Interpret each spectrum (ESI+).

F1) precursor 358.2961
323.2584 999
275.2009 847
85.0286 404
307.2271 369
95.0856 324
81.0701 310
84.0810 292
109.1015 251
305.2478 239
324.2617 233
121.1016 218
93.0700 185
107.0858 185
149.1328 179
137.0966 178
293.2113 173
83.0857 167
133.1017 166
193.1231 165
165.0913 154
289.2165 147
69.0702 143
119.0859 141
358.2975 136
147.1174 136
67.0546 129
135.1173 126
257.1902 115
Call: Tentative composition C20H40NO4+. Eluted at 4.8 min.
Assigned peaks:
358.2975 C20H40NO4+ precursor
323.2584 C20H35O3+ (H2O + NH3 lost)
305.2478 C20H33O2+ (2 H2O + NH3 lost)
193.1231 C12H17O2+
165.0913 C10H13O2+
149.1328 C11H17+
147.1174 C11H15+
137.0966 C9H13O+
135.1173 C10H15+
133.1017 C10H13+
119.0859 C9H11+
109.1015 C8H13+
107.0858 C8H11+
95.0856 C7H11+
93.0700 C7H9+
85.0286 C4H5O2+
83.0857 C6H11+
81.0701 C6H9+
69.0702 C5H9+
67.0546 C5H7+

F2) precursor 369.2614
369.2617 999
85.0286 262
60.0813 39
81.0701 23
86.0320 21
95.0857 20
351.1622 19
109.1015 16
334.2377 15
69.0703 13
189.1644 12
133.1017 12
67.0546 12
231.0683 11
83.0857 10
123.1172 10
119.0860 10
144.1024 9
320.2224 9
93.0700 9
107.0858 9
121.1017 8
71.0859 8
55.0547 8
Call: Tentative composition C19H38NaO5+. Eluted at 4.6 min.
Assigned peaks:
369.2617 C19H38NaO5+ precursor
189.1644 C14H21+
133.1017 C10H13+
109.1015 C8H13+
95.0857 C7H11+
85.0286 C4H5O2+
81.0701 C6H9+
69.0703 C5H9+
67.0546 C5H7+

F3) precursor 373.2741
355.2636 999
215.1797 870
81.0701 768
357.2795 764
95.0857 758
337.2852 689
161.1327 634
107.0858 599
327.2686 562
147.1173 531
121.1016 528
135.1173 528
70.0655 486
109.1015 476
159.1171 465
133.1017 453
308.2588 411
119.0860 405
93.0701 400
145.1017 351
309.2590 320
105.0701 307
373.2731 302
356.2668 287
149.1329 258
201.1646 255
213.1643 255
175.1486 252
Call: Precursor loses H2O to 355.2636, CH2O2 to 327.2686, CH2O2 + H2O to 309.2590. Small ions: 161.1327 C12H17+, 159.1171 C12H15+, 149.1329 C11H17+, 147.1173 C11H15+, 145.1017 C11H13+, 135.1173 C10H15+, 133.1017 C10H13+, 119.0860 C9H11+, 109.1015 C8H13+, 107.0858 C8H11+, 105.0701 C8H9+, 95.0857 C7H11+, 93.0701 C7H9+, 81.0701 C6H9+, 70.0655 C4H8N+. Eluted at 4.4 min.

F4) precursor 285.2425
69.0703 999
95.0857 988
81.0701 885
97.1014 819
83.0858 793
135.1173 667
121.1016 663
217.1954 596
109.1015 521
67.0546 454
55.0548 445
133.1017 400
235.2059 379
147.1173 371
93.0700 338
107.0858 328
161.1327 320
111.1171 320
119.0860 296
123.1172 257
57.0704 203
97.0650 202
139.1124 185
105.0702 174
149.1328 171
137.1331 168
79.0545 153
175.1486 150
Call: The ion is C17H33O3+. Eluted at 4.6 min.
Assigned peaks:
235.2059 C16H27O+ (CH6O2 lost)
217.1954 C16H25+ (CH8O3 lost)
149.1328 C11H17+
147.1173 C11H15+
139.1124 C9H15O+
137.1331 C10H17+
135.1173 C10H15+
133.1017 C10H13+
123.1172 C9H15+
119.0860 C9H11+
111.1171 C8H15+
109.1015 C8H13+
107.0858 C8H11+
105.0702 C8H9+
97.1014 C7H13+
97.0650 C6H9O+
95.0857 C7H11+
93.0700 C7H9+
83.0858 C6H11+
81.0701 C6H9+
79.0545 C6H7+
69.0703 C5H9+
67.0546 C5H7+
57.0704 C4H9+
55.0548 C4H7+

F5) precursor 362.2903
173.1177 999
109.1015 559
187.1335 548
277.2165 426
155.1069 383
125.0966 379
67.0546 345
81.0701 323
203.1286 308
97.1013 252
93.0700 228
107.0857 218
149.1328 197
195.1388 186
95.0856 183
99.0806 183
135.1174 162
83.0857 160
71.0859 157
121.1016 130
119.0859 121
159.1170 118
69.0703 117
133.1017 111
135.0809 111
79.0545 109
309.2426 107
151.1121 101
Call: Ion C19H40NO5+, likely [M+NH4]+ of C19H36O5; structure open. Eluted at 4.5 min.
Assigned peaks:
309.2426 C19H33O3+ (2 H2O + NH3 lost)
277.2165 C18H29O2+ (CH11NO3 lost)
203.1286 C10H19O4+
195.1388 C12H19O2+
187.1335 C10H19O3+
173.1177 C9H17O3+
159.1170 C12H15+
155.1069 C9H15O2+
151.1121 C10H15O+
149.1328 C11H17+
135.1174 C10H15+
135.0809 C9H11O+
133.1017 C10H13+
125.0966 C8H13O+
119.0859 C9H11+
109.1015 C8H13+
107.0857 C8H11+
99.0806 C6H11O+
97.1013 C7H13+
95.0856 C7H11+
93.0700 C7H9+
83.0857 C6H11+
81.0701 C6H9+
79.0545 C6H7+
71.0859 C5H11+
69.0703 C5H9+
67.0546 C5H7+

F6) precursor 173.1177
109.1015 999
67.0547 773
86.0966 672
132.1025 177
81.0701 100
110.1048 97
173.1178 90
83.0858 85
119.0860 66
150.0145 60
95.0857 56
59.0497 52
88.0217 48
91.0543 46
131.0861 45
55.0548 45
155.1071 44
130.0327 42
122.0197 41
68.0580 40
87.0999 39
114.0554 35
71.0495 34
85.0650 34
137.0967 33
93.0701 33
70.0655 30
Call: Precursor loses CH2O2 + H2O to 109.1015. Small ions: 132.1025 C6H14NO2+, 109.1015 C8H13+, 95.0857 C7H11+, 83.0858 C6H11+, 81.0701 C6H9+, 67.0547 C5H7+, 59.0497 C3H7O+. Eluted at 4.6 min.

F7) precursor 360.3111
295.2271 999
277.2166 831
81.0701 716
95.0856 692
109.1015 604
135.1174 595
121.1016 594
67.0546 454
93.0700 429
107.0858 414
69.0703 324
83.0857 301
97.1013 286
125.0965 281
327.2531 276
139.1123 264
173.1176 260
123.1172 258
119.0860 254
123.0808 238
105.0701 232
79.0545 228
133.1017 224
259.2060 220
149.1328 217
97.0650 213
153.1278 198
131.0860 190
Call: Ion C20H42NO4+, likely [M+NH4]+ of C20H38O4; structure open. Eluted at 4.6 min.
Assigned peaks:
173.1176 C9H17O3+
153.1278 C10H17O+
149.1328 C11H17+
139.1123 C9H15O+
135.1174 C10H15+
133.1017 C10H13+
131.0860 C10H11+
125.0965 C8H13O+
123.1172 C9H15+
123.0808 C8H11O+
119.0860 C9H11+
109.1015 C8H13+
107.0858 C8H11+
105.0701 C8H9+
97.1013 C7H13+
97.0650 C6H9O+
95.0856 C7H11+
93.0700 C7H9+
83.0857 C6H11+
81.0701 C6H9+
79.0545 C6H7+
69.0703 C5H9+
67.0546 C5H7+

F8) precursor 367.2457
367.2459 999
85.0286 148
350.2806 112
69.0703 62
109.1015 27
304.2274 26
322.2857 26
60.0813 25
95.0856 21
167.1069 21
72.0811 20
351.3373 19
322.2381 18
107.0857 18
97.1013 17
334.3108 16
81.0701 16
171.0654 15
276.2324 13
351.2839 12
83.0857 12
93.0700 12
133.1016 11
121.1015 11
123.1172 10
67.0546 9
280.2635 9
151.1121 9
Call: Tentative composition C19H36NaO5+. Eluted at 4.4 min.
Candidates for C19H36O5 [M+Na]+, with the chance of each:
bempedoic acid, CC(C)(CCCCCC(O)CCCCCC(C)(C)C(=O)O)C(=O)O 26%
none of these 74%
Assigned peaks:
367.2459 C19H36NaO5+ precursor
171.0654 C8H11O4+
167.1069 C10H15O2+
151.1121 C10H15O+
133.1016 C10H13+
123.1172 C9H15+
109.1015 C8H13+
107.0857 C8H11+
97.1013 C7H13+
95.0856 C7H11+
93.0700 C7H9+
85.0286 C4H5O2+
83.0857 C6H11+
81.0701 C6H9+
69.0703 C5H9+
67.0546 C5H7+

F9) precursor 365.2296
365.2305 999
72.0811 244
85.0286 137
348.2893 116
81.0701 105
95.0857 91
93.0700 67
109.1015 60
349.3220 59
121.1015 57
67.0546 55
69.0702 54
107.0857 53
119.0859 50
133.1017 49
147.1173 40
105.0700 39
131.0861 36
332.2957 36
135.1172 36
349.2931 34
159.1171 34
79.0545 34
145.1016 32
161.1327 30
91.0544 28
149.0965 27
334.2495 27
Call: Tentative composition C19H34NaO5+. Eluted at 4.5 min.
Assigned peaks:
365.2305 C19H34NaO5+ precursor
161.1327 C12H17+
159.1171 C12H15+
149.0965 C10H13O+
147.1173 C11H15+
145.1016 C11H13+
135.1172 C10H15+
133.1017 C10H13+
131.0861 C10H11+
119.0859 C9H11+
109.1015 C8H13+
107.0857 C8H11+
105.0700 C8H9+
95.0857 C7H11+
93.0700 C7H9+
91.0544 C7H7+
85.0286 C4H5O2+
81.0701 C6H9+
79.0545 C6H7+
69.0702 C5H9+
67.0546 C5H7+

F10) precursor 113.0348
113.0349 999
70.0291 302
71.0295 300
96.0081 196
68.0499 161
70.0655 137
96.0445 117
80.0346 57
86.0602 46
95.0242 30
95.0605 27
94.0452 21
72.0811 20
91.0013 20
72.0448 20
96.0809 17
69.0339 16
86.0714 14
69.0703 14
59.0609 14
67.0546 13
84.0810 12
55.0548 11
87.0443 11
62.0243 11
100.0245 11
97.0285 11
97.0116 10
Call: [M+H]+ of C4H4N2O2; best candidate, uncertain: Uracil, O=c1cc[nH]c(=O)[nH]1. Eluted at 4.8 min.

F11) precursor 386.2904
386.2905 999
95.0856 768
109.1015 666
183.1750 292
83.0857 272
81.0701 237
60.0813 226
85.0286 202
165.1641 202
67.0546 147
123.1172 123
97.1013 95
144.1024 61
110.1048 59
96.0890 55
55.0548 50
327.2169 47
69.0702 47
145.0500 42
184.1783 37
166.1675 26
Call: Ion C21H40NO5+, likely [M+H]+ of C21H39NO5; structure open. Eluted at 4.4 min.
Assigned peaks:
386.2905 C21H40NO5+ precursor
327.2169 C18H31O5+ (C3H9N lost)
183.1750 C12H23O+
165.1641 C12H21+
145.0500 C6H9O4+
144.1024 C7H14NO2+
123.1172 C9H15+
109.1015 C8H13+
97.1013 C7H13+
95.0856 C7H11+
85.0286 C4H5O2+
83.0857 C6H11+
81.0701 C6H9+
69.0702 C5H9+
67.0546 C5H7+
60.0813 C3H10N+
55.0548 C4H7+

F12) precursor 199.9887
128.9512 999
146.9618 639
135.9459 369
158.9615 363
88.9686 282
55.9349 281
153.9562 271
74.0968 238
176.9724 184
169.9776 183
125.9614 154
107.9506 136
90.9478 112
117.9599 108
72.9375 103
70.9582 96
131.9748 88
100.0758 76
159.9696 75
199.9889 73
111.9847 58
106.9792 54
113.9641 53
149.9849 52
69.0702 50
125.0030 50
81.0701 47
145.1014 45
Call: Likely inorganic or metal-containing ion. Eluted at 4.5 min.

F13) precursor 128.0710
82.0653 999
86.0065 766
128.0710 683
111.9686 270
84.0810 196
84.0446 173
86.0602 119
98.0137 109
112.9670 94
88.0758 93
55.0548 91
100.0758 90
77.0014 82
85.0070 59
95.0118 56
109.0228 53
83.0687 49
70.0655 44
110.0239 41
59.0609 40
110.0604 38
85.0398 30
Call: Tentative composition C6H10NO2+. Eluted at 4.7 min.
Assigned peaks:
128.0710 C6H10NO2+ precursor
100.0758 C5H10NO+ (CO lost)
86.0602 C4H8NO+ (C2H2O lost)
84.0810 C5H10N+ (CO2 lost)
84.0446 C4H6NO+ (C2H4O lost)
82.0653 C5H8N+ (CH2O2 lost)
70.0655 C4H8N+ (C2H2O2 lost)
55.0548 C4H7+ (C2H3NO2 lost)

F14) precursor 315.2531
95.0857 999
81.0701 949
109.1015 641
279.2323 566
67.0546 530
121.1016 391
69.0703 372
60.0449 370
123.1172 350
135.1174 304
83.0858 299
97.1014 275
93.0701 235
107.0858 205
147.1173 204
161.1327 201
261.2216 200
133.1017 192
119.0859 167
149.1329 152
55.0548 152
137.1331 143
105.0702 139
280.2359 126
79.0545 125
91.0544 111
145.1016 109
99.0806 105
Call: A weak lead: FA 18:1;O2, C18H34O4, [M+H]+. Eluted at 4.8 min.
Assigned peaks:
279.2323 C18H31O2+ (2 H2O lost)
261.2216 C18H29O+ (3 H2O lost)
161.1327 C12H17+
149.1329 C11H17+
147.1173 C11H15+
145.1016 C11H13+
137.1331 C10H17+
135.1174 C10H15+
133.1017 C10H13+
123.1172 C9H15+
119.0859 C9H11+
109.1015 C8H13+
107.0858 C8H11+
105.0702 C8H9+
99.0806 C6H11O+
97.1014 C7H13+
95.0857 C7H11+
93.0701 C7H9+
91.0544 C7H7+
83.0858 C6H11+
81.0701 C6H9+
79.0545 C6H7+
69.0703 C5H9+
67.0546 C5H7+
55.0548 C4H7+

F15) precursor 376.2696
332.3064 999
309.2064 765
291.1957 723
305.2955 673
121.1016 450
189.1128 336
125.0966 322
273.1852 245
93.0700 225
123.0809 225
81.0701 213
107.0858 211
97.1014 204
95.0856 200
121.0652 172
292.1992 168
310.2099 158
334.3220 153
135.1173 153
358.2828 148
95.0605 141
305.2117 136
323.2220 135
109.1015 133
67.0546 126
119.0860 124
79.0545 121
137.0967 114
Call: Ion C19H38NO6+, likely [M+NH4]+ of C19H34O6; structure open. Eluted at 4.6 min.
Assigned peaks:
323.2220 C19H31O4+ (2 H2O + NH3 lost)
309.2064 C18H29O4+ (CH9NO2 lost)
305.2117 C19H29O3+ (H9NO3 lost)
291.1957 C18H27O3+ (CH11NO3 lost)
273.1852 C18H25O2+
189.1128 C9H17O4+
137.0967 C9H13O+
135.1173 C10H15+
125.0966 C8H13O+
123.0809 C8H11O+
121.0652 C8H9O+
119.0860 C9H11+
109.1015 C8H13+
107.0858 C8H11+
97.1014 C7H13+
95.0856 C7H11+
93.0700 C7H9+
81.0701 C6H9+
79.0545 C6H7+
67.0546 C5H7+

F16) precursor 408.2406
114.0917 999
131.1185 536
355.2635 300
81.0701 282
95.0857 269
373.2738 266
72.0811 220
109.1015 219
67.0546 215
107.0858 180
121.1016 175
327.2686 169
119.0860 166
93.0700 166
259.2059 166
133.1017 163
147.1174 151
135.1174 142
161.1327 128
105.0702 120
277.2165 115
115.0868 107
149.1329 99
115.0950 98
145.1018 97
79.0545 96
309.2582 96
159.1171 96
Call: Small ions: 161.1327 C12H17+, 159.1171 C12H15+, 149.1329 C11H17+, 147.1174 C11H15+, 145.1018 C11H13+, 135.1174 C10H15+, 133.1017 C10H13+, 131.1185 C6H15N2O+, 119.0860 C9H11+, 115.0868 C5H11N2O+, 114.0917 C6H12NO+, 109.1015 C8H13+, 107.0858 C8H11+, 105.0702 C8H9+, 95.0857 C7H11+, 93.0700 C7H9+, 81.0701 C6H9+, 79.0545 C6H7+, 72.0811 C4H10N+, 67.0546 C5H7+. Eluted at 4.5 min.

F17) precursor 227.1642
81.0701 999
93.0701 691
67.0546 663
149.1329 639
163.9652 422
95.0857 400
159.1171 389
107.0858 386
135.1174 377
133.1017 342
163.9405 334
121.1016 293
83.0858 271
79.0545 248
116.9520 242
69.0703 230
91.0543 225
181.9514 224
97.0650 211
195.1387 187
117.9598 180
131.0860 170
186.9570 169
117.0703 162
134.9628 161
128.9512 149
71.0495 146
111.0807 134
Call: Precursor loses CH4O to 195.1387. Small ions: 149.1329 C11H17+, 135.1174 C10H15+, 111.0807 C7H11O+, 107.0858 C8H11+, 97.0650 C6H9O+, 95.0857 C7H11+, 93.0701 C7H9+, 83.0858 C6H11+, 81.0701 C6H9+, 79.0545 C6H7+, 71.0495 C4H7O+, 69.0703 C5H9+, 67.0546 C5H7+. Eluted at 4.4 min.

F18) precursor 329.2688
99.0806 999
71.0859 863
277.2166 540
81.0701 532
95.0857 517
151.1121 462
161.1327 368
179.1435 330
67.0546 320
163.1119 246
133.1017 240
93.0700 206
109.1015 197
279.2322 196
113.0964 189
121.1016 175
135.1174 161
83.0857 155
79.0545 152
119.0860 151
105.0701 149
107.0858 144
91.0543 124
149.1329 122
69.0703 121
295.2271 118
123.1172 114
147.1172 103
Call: A weak lead: FA 18:1;O2 methyl ester, C19H36O4, [M+H]+. Eluted at 4.6 min.
Assigned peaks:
295.2271 C18H31O3+ (CH6O lost)
279.2322 C18H31O2+ (CH6O2 lost)
277.2166 C18H29O2+ (CH8O2 lost)
179.1435 C12H19O+
163.1119 C11H15O+
161.1327 C12H17+
151.1121 C10H15O+
149.1329 C11H17+
147.1172 C11H15+
135.1174 C10H15+
133.1017 C10H13+
123.1172 C9H15+
119.0860 C9H11+
113.0964 C7H13O+
109.1015 C8H13+
107.0858 C8H11+
105.0701 C8H9+
99.0806 C6H11O+
95.0857 C7H11+
93.0700 C7H9+
91.0543 C7H7+
83.0857 C6H11+
81.0701 C6H9+
79.0545 C6H7+
71.0859 C5H11+
69.0703 C5H9+
67.0546 C5H7+

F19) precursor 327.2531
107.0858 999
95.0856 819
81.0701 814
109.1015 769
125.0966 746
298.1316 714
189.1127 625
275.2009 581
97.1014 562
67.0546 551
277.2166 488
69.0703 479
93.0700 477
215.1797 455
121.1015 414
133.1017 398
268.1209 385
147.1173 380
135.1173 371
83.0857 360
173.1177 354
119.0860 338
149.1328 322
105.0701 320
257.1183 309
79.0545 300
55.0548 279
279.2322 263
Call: Ion C19H35O4+, likely [M+H]+ of C19H34O4; structure open. Eluted at 4.4 min.
Assigned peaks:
279.2322 C18H31O2+ (CH4O2 lost)
277.2166 C18H29O2+ (CH6O2 lost)
275.2009 C18H27O2+ (CH8O2 lost)
215.1797 C16H23+
189.1127 C9H17O4+
173.1177 C9H17O3+
149.1328 C11H17+
147.1173 C11H15+
135.1173 C10H15+
133.1017 C10H13+
125.0966 C8H13O+
119.0860 C9H11+
109.1015 C8H13+
107.0858 C8H11+
105.0701 C8H9+
97.1014 C7H13+
95.0856 C7H11+
93.0700 C7H9+
83.0857 C6H11+
81.0701 C6H9+
79.0545 C6H7+
69.0703 C5H9+
67.0546 C5H7+
55.0548 C4H7+

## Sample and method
Organism: Mus musculus
MS platform: Q-Exactive
Preparation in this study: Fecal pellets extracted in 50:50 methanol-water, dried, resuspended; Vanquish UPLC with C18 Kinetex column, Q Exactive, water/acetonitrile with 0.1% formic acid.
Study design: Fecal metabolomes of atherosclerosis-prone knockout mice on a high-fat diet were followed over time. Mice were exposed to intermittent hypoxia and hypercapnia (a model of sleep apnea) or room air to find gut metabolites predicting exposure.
Material: feces
Dataset: assorted dataset
